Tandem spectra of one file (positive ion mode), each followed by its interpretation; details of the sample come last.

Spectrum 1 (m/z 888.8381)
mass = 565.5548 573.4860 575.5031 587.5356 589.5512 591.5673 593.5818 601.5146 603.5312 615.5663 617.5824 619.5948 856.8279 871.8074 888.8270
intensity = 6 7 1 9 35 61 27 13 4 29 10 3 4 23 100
Tentative composition C57H110NO5+. This scan alone may not settle the call. RT 11.1 min.

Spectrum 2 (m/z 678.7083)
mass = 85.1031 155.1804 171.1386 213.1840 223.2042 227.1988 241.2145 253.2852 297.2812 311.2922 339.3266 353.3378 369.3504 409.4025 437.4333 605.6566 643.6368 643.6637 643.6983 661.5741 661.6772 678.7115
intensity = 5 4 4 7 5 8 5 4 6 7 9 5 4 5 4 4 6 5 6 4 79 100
Tentative composition C45H92NO2+. RT 9.8 min.

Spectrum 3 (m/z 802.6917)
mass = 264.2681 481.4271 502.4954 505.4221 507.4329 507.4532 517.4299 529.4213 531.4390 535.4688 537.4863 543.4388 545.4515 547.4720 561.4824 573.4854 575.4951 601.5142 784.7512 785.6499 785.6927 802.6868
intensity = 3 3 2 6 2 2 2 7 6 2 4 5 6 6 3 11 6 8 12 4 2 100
Tentative composition C50H92NO6+. RT 9.7 min.

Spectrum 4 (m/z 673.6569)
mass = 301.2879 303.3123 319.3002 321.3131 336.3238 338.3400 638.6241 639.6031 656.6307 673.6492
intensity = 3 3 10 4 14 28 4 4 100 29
ion = - - [C22H39O+] [C22H41O+] [C22H42NO+] [C22H44NO+] [C44H80NO+ loss of H2O + NH3] - [C44H82NO2+ loss of NH3] -
Tentative composition C44H85N2O2+. This ion alone may not settle the call. Confidence 0.74. RT 9.6 min.

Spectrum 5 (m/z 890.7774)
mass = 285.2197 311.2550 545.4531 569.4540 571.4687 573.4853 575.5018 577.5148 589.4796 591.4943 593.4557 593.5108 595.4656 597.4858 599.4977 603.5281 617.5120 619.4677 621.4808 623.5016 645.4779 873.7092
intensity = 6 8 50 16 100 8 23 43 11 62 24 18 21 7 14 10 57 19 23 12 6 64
Ion formula C55H104NO7+; adduct and structure open. This scan alone may not settle the call. RT 9.6 min.

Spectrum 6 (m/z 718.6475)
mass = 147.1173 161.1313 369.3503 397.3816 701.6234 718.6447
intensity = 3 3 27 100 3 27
ion = - - [C27H45+] [C29H49+] - [precursor]
[M+NH4]+ of C49H80O2; a weak lead is SE 29:1/20:4, CCC=CCC=CCC=CCC=CCCCCCCC(=O)OC1CCC2(C)C(=CCC3C2CCC2(C)C(C(C)CCC(CC)C(C)C)CCC32)C1 or something close to it. Likely class: Steroids and steroid derivatives. Confidence 0.62. RT 10.9 min.
Structure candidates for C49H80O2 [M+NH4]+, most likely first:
- SE 29:1/20:4, CCC=CCC=CCC=CCC=CCCCCCCC(=O)OC1CCC2(C)C(=CCC3C2CCC2(C)C(C(C)CCC(CC)C(C)C)CCC32)C1 0.62
- CCCCCC=CC=CC=CC=CCCCCCCCC(=O)OC1CCC2(C)C(=CCC3C2CCC2(C)C(C(C)CCC(C)C(C)C)CCC32)C1 0.03
- none of these 0.35

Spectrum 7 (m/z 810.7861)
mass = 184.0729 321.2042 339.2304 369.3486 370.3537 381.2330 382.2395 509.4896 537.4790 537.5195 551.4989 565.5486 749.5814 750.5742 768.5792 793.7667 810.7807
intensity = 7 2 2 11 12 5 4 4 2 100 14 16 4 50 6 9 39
Ion formula C51H104NO5+; adduct and structure open. This scan alone may not settle the call. RT 11.0 min.

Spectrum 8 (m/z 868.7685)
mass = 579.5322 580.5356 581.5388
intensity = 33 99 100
Tentative composition C53H103O8+. What was isolated is the M+1 isotope of that ion. RT 11.0 min.

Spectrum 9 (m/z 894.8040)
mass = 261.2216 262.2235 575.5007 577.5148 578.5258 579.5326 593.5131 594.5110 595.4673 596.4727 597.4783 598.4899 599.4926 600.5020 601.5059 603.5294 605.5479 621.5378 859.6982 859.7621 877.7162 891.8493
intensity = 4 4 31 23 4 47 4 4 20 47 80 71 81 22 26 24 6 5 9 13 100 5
Tentative composition C55H108NO7+. This scan alone may not settle the call. RT 9.7 min.

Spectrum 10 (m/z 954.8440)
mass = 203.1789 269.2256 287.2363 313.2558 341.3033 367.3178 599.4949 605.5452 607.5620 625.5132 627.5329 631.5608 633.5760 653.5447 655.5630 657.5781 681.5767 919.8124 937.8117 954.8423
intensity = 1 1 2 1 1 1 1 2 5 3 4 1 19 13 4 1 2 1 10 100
Ion formula C61H112NO6+; adduct and structure open. RT 10.9 min.

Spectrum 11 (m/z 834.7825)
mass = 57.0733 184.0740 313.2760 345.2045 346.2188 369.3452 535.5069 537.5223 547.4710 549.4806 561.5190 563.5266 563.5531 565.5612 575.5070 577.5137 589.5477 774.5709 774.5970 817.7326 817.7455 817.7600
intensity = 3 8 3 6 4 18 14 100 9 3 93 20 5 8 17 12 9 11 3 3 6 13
Tentative composition C53H104NO5+. This scan alone may not settle the call. RT 10.9 min.

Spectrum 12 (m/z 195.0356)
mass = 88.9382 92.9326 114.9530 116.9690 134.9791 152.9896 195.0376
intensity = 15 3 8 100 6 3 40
Likely inorganic or metal-containing ion. Confidence 0.80. RT 11.2 min.

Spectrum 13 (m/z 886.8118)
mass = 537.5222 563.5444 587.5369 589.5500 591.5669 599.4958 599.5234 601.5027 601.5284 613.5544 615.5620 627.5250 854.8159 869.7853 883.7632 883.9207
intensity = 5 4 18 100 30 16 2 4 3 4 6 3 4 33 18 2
Ion formula C57H108NO5+; adduct and structure open. This scan alone may not settle the call. RT 10.9 min.

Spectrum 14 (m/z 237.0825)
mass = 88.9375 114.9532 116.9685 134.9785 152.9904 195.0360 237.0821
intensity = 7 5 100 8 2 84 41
Likely calcium adduct ion: CaC8H21O3S+. Confidence 0.93. RT 11.2 min.

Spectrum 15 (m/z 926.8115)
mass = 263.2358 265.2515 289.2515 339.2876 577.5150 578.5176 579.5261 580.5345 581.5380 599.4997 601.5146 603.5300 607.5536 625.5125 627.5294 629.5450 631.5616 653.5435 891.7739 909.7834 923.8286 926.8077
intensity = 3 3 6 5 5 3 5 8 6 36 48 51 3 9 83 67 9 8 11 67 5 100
Tentative composition C59H106NO6+. What was isolated is the M+2 isotope of that ion. RT 10.5 min.

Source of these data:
Organism: Mus musculus
This injection: method: positive ion mode; material: Plasma; genotype: db/db diabetic; health: diabetic
Title: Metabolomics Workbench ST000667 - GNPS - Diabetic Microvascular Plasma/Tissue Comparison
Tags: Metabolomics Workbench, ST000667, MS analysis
